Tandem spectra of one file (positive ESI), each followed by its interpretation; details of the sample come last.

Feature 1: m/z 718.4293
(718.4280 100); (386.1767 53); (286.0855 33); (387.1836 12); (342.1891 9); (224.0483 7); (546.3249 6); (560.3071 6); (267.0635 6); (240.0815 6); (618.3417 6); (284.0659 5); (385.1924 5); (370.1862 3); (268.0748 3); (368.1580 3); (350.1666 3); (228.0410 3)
Tentative formulas, best first: C36H65NO11P+ (97% of fragment height). Eluted at 1285 s.

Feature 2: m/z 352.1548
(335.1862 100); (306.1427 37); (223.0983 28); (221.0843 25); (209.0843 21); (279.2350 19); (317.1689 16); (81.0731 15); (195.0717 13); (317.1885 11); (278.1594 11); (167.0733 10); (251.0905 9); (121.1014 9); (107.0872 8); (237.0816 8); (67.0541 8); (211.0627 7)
Low-mass fragments fit 121.1014 C9H13+, 67.0541 C5H7+. Eluted at 1286 s.

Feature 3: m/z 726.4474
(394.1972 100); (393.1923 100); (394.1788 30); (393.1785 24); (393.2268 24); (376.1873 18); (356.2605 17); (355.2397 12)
Tentative formulas, best first: C42H65NO7P+ (100% of fragment height). Eluted at 1286 s.

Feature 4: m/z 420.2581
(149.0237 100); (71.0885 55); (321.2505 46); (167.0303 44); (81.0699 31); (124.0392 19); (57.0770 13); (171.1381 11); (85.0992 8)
Tentative composition C20H38NO8+. The call may need more than this one scan. Eluted at 1290 s.
Assigned peaks: 171.1381 C10H19O2+; 149.0237 C8H5O3+; 81.0699 C6H9+

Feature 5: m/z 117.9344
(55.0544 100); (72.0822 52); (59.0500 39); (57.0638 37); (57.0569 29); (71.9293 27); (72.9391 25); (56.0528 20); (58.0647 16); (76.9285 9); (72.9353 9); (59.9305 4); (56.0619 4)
Losses from the precursor: CH2O2 to 71.9293. Eluted at 1291 s.

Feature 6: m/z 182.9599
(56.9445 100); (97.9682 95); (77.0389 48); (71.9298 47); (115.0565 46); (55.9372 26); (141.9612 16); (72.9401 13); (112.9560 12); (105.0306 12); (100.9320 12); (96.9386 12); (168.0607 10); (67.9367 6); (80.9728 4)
Likely inorganic or metal-containing ion. Eluted at 1291 s.

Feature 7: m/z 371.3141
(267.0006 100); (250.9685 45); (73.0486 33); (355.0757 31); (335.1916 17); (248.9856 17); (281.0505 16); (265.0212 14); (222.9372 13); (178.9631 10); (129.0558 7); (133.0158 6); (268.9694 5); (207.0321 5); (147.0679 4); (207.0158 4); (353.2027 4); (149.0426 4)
Likely siloxane background ion. Eluted at 1293 s.

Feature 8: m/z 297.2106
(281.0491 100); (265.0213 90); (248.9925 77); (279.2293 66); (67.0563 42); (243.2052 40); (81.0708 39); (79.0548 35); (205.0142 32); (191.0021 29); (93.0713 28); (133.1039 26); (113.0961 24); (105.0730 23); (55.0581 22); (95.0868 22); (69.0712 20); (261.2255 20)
Low-mass fragments fit 81.0708 C6H9+, 79.0548 C6H7+. Eluted at 1299 s.

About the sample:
Source given for the study: vinegar
Mass spectrometer: Agilent 5977B,  TripleTOF5600
Material: commercial vinegar
Dataset: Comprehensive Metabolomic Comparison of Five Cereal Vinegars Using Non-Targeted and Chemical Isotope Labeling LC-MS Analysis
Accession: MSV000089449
